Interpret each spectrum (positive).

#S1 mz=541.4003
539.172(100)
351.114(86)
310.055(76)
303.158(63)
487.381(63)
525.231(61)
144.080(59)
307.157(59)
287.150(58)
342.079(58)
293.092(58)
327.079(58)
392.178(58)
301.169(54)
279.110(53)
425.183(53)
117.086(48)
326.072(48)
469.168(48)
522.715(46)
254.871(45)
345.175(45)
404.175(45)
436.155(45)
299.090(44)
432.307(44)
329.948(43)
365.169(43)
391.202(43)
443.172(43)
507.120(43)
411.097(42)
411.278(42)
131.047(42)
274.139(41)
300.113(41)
Best ion formula, uncertain: C31H54N2NaO4+. This ion alone may not settle the call. Much of the strong signal is not assigned to this ion. RT = 1040 s

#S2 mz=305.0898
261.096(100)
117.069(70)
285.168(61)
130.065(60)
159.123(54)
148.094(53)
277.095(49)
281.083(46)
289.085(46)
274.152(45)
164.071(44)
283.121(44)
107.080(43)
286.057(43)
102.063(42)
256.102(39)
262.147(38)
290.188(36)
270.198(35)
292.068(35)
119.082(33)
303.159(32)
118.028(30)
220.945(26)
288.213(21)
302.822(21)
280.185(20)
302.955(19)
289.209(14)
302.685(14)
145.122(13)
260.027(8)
Losses from the precursor: CO to 277.095, CO2 to 261.096, C2H8NO4P to 164.071. Formula: undetermined. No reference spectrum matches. RT = 1046 s

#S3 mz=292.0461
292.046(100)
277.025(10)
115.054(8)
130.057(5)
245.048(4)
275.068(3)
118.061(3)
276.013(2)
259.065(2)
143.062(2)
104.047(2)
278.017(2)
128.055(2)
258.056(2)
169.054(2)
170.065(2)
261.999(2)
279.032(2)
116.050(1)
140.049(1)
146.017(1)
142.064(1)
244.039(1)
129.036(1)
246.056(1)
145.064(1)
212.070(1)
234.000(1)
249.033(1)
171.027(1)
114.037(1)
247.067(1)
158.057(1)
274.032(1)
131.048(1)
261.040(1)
Losses from the precursor: H2O to 274.032, H2S to 258.056, CH4S to 244.039. Formula: undetermined. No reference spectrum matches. RT = 1063 s

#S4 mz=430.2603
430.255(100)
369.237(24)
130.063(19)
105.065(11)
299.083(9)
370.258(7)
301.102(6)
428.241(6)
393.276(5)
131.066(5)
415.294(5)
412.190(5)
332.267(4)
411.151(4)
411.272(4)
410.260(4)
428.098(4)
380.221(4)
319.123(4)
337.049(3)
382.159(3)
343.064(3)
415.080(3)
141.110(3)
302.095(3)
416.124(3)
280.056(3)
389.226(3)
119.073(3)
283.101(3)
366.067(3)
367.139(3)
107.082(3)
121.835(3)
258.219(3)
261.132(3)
Best ion formula, uncertain: C23H37NNaO5+. This ion alone may not settle the call. RT = 1071 s

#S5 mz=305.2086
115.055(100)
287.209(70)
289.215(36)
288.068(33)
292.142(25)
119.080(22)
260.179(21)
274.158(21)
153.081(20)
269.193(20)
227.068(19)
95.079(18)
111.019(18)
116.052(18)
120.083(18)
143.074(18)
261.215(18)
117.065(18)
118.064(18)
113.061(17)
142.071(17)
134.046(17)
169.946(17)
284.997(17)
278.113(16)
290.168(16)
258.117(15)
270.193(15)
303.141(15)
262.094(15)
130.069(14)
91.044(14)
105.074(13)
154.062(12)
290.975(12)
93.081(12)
Best ion formula, uncertain: C19H29O3+. This scan alone may not settle the call. Much of the strong signal is not assigned to this ion. RT = 1079 s

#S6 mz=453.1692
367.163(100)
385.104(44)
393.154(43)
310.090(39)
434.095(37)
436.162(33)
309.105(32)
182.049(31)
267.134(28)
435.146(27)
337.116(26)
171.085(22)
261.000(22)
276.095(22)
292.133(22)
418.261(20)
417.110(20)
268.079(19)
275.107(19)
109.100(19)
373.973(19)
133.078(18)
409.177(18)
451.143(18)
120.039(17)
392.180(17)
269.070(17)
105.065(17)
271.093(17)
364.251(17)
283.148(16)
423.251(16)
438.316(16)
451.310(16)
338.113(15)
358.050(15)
Losses from the precursor: CO2 to 409.177, C5H8 to 385.104, C3H2O3 to 367.163. Formula: undetermined. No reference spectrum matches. RT = 1080 s

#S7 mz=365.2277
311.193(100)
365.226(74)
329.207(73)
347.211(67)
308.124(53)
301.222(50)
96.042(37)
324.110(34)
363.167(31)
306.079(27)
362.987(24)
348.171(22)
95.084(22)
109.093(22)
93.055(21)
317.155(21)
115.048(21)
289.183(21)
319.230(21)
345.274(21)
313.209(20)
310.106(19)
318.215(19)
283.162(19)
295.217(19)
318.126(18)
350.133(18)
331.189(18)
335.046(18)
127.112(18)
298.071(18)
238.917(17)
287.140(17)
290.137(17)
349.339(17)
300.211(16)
Losses from the precursor: 2 H2O to 329.207, 3 H2O to 311.193. Formula: undetermined. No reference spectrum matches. RT = 1082 s

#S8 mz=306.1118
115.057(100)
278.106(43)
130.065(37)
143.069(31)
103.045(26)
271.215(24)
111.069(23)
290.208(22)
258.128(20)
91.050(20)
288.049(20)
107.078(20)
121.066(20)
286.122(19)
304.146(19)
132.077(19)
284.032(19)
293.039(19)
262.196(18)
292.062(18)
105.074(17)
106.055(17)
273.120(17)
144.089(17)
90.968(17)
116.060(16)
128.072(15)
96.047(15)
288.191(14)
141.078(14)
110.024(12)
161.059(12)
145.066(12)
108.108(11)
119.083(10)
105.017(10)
By mass alone: 110.024 C5H4NO2+, 105.017 C3H5O4+. Formula: undetermined. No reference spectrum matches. RT = 1084 s

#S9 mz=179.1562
123.090(100) (C7H11N2+ (loss of C4H8))
121.074(57) (C7H9N2+ (loss of C4H10))
122.081(50)
94.059(25)
108.064(23)
107.058(17) (C6H7N2+ (loss of C5H12))
95.062(15)
124.086(9)
136.099(9)
125.092(6)
104.045(6)
100.076(6)
106.055(5)
105.043(5)
137.105(5) (C8H13N2+ (loss of C3H6))
93.043(4) (C5H5N2+ (loss of C6H14))
166.107(4)
179.155(3) (C11H19N2+ precursor)
115.078(3)
121.852(2)
123.918(2)
Ion C11H19N2+, likely [M+H]+ of C11H18N2; structure open. This scan alone may not settle the call. RT = 1099 s.
Structure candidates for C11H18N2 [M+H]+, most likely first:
  Cc1cnc(C)c(CCC(C)C)n1, p=0.11
  2-ethyl-3-(2-methylbutyl)pyrazine, CCc1nccnc1CC(C)CC, p=0.07
  CC(C)Cc1cnc(C(C)C)cn1, p=0.04
  other, p=0.78

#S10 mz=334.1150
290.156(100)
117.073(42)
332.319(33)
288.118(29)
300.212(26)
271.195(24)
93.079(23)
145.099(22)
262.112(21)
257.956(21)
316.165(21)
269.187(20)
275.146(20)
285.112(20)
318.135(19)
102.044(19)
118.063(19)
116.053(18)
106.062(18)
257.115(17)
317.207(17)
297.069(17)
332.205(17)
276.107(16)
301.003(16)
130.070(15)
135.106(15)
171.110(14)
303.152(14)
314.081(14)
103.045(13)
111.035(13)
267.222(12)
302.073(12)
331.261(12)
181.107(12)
Composition C17H17N3NaO3+; not identified further. This ion alone may not settle the call. Much of the strong signal is not assigned to this ion. RT = 1103 s

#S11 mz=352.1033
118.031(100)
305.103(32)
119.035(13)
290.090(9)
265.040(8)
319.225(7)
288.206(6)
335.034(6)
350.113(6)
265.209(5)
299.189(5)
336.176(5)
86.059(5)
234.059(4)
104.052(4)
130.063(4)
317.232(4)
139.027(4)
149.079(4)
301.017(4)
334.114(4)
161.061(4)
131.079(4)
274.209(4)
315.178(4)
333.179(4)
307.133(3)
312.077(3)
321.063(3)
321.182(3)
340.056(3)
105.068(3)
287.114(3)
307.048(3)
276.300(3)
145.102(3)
Tentative formulas, best first: C17H22NO3S2+ 0.12. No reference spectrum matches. RT = 1109 s

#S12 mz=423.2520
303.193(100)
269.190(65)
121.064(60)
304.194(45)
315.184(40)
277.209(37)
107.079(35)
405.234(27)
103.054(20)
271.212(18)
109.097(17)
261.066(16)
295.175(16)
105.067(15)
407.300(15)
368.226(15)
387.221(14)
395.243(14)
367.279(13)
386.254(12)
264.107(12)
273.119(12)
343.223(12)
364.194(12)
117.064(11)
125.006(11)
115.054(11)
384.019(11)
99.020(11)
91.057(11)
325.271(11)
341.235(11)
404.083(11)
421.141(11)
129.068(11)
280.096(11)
Losses from the precursor: H3PO4 to 325.271. By mass alone: 117.064 C4H9N2O2+. Formula: undetermined. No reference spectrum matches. RT = 1110 s

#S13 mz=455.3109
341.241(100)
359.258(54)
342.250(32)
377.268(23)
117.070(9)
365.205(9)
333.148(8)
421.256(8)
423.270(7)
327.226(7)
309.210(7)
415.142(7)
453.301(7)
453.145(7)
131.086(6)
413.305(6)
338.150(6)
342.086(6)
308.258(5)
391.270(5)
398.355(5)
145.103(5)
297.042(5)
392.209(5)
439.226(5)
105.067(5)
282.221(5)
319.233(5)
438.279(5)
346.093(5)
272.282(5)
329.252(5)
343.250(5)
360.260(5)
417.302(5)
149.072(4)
Tentative formulas, best first: C24H43N2O6+ 0.16. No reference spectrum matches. RT = 1112 s

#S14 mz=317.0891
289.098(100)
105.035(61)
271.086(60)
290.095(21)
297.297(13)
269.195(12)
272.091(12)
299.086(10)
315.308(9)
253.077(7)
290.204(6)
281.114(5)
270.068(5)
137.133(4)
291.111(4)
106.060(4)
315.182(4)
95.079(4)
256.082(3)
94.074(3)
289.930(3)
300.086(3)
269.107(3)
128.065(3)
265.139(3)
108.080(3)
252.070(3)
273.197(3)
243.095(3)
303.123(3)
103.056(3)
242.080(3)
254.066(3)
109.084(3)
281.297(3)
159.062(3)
Tentative formulas, best first: C19H13N2O3+ 0.10. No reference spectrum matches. RT = 1115 s

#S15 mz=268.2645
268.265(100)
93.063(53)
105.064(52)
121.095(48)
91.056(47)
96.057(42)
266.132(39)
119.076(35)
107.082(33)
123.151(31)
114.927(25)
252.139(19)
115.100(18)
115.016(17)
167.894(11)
Formula: undetermined. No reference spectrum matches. RT = 1122 s

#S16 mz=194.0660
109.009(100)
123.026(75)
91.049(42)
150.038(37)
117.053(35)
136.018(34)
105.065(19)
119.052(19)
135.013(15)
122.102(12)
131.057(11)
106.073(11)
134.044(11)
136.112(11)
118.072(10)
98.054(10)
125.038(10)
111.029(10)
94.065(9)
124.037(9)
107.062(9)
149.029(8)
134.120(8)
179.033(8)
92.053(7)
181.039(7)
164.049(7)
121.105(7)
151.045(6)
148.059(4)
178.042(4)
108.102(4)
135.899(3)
Losses from the precursor: C2H4O2 to 134.044. By mass alone: 117.053 C5H9O3+, 94.065 C6H8N+. Formula: undetermined. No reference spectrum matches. RT = 1127 s

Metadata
Organism: Bacteria (unidentified marine isolate)
MS platform: micrOTOF-Q II
Extract: ethyl acetate
Medium: A1 liquid medium
Material: bacterial culture extract
Method: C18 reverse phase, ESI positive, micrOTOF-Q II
Insecticidal activity class: C
Project: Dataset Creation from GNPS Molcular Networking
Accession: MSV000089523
